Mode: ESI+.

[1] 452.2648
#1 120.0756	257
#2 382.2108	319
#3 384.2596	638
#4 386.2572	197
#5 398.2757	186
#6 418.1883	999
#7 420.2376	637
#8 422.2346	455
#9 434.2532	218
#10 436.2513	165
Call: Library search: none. Formula: undetermined. Neutral losses: H2O to 434.2532, CH4O to 420.2376. Retention 4.7 min.

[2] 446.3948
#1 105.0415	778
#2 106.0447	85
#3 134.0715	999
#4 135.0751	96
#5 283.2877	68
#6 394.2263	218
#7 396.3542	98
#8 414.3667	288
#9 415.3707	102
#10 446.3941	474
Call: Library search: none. Formula: undetermined. Neutral losses: CH4O to 414.3667. By mass alone: 134.0715 C7H8N3+. Retention 4.9 min.

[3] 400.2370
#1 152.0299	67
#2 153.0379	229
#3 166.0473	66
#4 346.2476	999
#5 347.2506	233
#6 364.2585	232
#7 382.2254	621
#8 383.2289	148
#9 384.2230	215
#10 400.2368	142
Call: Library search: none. Candidate ion formulas, none certain: C20H35ClN3O3+ (score 0.18, explains 40%). Neutral losses: H2O to 382.2254, HCl to 364.2585. Retention 4.9 min.

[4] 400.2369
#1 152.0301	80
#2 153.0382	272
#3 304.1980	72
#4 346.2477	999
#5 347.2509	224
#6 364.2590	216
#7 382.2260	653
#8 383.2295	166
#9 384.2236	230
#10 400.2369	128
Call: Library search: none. Formula: undetermined. Neutral losses: H2O to 382.2260, HCl to 364.2590. Retention 5.0 min.

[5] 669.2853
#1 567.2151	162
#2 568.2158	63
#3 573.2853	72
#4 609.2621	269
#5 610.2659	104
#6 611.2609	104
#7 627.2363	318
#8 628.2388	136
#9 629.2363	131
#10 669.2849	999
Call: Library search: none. Formula: undetermined. Neutral losses: C3H6 to 627.2363, C2H4O2 to 609.2621. Retention 5.2 min.

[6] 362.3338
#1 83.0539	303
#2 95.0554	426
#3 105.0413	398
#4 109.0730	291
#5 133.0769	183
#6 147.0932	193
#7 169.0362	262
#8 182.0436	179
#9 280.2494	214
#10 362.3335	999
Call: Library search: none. Formula: undetermined. Retention 5.3 min.

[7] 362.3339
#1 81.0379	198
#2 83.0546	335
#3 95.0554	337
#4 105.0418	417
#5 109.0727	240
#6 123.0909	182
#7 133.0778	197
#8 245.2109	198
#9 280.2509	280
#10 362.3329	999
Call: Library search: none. Formula: undetermined. Retention 5.3 min.

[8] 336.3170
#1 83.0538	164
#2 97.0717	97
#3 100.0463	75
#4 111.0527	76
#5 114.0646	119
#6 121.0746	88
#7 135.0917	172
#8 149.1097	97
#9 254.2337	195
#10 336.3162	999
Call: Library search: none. Formula: undetermined. By mass alone: 135.0917 C8H11N2+. Retention 5.3 min.

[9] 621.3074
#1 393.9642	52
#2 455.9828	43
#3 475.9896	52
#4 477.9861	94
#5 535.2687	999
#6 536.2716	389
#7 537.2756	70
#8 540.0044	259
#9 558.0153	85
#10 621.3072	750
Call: Best ion formula, uncertain: C37H41N4O5+. This ion alone may not settle the call. Confidence 0.73. Retention 5.3 min.
Annotated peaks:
  621.3072: C37H41N4O5+ (precursor)
  535.2687: C33H35N4O3+ (loss of C4H6O2)

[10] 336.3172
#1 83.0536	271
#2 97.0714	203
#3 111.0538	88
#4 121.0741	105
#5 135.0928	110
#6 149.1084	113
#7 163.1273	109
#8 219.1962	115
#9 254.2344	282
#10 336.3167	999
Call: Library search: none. Formula: undetermined. Retention 5.3 min.

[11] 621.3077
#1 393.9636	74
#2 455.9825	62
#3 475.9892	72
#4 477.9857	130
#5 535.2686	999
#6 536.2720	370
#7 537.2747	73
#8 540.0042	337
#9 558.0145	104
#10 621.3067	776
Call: Best ion formula, uncertain: C37H41N4O5+. This ion alone may not settle the call. Confidence 0.53. Retention 5.3 min.
Annotated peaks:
  621.3067: C37H41N4O5+ (precursor)
  535.2686: C33H35N4O3+ (loss of C4H6O2)

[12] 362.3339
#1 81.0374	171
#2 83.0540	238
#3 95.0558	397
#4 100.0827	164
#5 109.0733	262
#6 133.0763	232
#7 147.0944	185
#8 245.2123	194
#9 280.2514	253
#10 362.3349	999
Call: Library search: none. Formula: undetermined. By mass alone: 133.0763 C8H9N2+. Retention 5.3 min.

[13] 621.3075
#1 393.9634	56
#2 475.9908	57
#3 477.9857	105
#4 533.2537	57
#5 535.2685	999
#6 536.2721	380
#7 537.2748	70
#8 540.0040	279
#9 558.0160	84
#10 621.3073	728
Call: Best ion formula, uncertain: C37H41N4O5+. This ion alone may not settle the call. Confidence 0.54. Retention 5.4 min.
Annotated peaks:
  621.3073: C37H41N4O5+ (precursor)
  535.2685: C33H35N4O3+ (loss of C4H6O2)
  533.2537: C33H33N4O3+ (loss of C4H8O2)

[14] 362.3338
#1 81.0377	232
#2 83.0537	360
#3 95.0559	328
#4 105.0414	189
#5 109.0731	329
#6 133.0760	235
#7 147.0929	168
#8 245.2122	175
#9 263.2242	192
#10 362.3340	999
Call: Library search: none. Formula: undetermined. By mass alone: 133.0760 C8H9N2+. Retention 5.4 min.

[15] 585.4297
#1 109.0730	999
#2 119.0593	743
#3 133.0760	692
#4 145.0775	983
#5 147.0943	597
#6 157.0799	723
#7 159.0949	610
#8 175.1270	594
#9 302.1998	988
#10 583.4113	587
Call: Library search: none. Formula: undetermined. By mass alone: 133.0760 C8H9N2+. Retention 5.5 min.

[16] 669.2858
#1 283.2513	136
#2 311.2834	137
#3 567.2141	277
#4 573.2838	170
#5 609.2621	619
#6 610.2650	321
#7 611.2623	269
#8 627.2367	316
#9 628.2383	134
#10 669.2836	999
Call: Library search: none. Formula: undetermined. Neutral losses: C3H6 to 627.2367, C2H4O2 to 609.2621. Retention 5.5 min.

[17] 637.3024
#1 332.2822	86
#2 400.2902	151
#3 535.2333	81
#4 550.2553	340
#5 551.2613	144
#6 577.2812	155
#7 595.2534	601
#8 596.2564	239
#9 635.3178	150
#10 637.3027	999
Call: Likely formula C37H40N4O6 ([M+H]+, ion C37H41N4O6+). Class: Tetrapyrroles and derivatives. A better scan would help confirm this. Confidence 0.80. Retention 5.5 min.
Annotated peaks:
  637.3027: C37H41N4O6+ (precursor)
  595.2534: C34H35N4O6+ (loss of C3H6)
  577.2812: C35H37N4O4+ (loss of C2H4O2)
  550.2553: C33H34N4O4+•
  535.2333: C32H31N4O4+

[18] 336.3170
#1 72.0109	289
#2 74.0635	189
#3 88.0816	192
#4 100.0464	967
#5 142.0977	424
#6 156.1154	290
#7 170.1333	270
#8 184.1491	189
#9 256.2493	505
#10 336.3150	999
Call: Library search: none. Formula: undetermined. Retention 5.5 min.

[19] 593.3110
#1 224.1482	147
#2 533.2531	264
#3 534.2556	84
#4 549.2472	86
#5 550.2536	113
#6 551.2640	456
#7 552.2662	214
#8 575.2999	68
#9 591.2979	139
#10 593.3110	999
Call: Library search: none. Formula: undetermined. Neutral losses: H2O to 575.2999, C3H6 to 551.2640. Retention 5.6 min.

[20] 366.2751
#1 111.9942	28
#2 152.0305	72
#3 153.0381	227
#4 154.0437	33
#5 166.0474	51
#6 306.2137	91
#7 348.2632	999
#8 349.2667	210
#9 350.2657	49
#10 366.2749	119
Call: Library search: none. Candidate ion formulas, none certain: C20H36N3O3+ (score 0.59, explains 24%). Top candidate: [M+H]+ of C20H35N3O3. Neutral losses: H2O to 348.2632. Retention 5.6 min.

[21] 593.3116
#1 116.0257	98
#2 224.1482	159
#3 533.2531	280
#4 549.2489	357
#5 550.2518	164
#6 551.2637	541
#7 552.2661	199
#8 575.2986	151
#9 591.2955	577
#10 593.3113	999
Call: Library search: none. Formula: undetermined. Neutral losses: H2O to 575.2986, C3H6 to 551.2637. Retention 5.6 min.

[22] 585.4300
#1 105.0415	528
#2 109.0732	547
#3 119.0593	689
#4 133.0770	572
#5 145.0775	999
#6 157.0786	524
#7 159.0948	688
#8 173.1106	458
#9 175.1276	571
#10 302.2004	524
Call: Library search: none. Formula: undetermined. Retention 5.6 min.

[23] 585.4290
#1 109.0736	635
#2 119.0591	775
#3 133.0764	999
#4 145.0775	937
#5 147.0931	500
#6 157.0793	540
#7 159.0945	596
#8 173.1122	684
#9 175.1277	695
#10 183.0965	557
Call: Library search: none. Formula: undetermined. By mass alone: 133.0764 C8H9N2+. Retention 5.6 min.

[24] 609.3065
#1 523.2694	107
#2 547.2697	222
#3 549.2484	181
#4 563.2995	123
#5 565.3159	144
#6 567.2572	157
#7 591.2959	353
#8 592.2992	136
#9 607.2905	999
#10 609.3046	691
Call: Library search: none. Formula: undetermined. Neutral losses: H2O to 591.2959, C3H6 to 567.2572, CO2 to 565.3159, CH2O2 to 563.2995. Retention 5.7 min.

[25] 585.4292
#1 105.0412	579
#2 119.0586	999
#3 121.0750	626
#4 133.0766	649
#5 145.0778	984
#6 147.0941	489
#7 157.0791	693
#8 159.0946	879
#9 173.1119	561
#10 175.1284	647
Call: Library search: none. Formula: undetermined. By mass alone: 133.0766 C8H9N2+. Retention 5.7 min.

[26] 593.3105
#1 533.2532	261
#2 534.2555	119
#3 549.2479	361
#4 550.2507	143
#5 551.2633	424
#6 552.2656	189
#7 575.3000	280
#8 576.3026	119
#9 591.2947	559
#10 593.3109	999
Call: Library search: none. Candidate ion formulas, none certain: C37H39F2N4O+ (score 0.70, explains 64%); C27H49N2O10S+ (score 0.20, explains 59%). Top candidate: [M+H]+ of C37H38F2N4O. Under C37H39F2N4O+: peaks explained: 575.3000 C37H37F2N4+, 551.2633 C34H33F2N4O+, 549.2479 C34H31F2N4O+. Neutral losses: H2O to 575.3000, C3H6 to 551.2633. Retention 5.7 min.

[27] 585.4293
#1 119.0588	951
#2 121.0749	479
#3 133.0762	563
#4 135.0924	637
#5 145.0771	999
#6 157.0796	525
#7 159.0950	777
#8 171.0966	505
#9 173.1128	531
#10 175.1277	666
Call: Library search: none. Formula: undetermined. By mass alone: 133.0762 C8H9N2+. Retention 5.7 min.

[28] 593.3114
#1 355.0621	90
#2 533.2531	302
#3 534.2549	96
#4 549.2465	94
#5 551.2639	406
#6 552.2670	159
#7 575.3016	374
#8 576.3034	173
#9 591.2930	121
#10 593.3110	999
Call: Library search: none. Candidate ion formulas, none certain: C27H49N2O10S+ (score 0.48, explains 62%). Neutral losses: C3H6 to 551.2639. Retention 5.7 min.

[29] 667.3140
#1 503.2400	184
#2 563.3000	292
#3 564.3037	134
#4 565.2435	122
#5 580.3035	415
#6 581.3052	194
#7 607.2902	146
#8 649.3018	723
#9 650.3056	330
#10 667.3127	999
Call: Best ion formula, uncertain: C38H43N4O7+. Confidence 0.55. Retention 5.8 min.
Annotated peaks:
  667.3127: C38H43N4O7+ (precursor)
  649.3018: C38H41N4O6+ (loss of H2O)
  607.2902: C36H39N4O5+ (loss of C2H4O2)
  565.2435: C33H33N4O5+
  503.2400: C29H33N3O5+•

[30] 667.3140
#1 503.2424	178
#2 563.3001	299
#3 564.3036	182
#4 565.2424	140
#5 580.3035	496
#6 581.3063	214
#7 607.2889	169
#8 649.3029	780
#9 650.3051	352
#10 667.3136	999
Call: Best ion formula, uncertain: C38H43N4O7+. Retention 5.8 min.

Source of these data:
Organism or sample type: Moorena bouillonii
Instrument: impact HD
Study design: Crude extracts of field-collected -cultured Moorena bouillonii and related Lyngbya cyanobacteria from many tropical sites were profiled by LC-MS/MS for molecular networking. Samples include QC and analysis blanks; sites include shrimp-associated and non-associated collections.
Shrimp association: shrimp
Setting: Guam
Extract: dichloromethane-methanol (2:1)
Latitude and longitude as deposited: 13.44 N, 144.63 E
Material: cyanobacterial biomass
Project: Moorena bouillonii extracts
Accession: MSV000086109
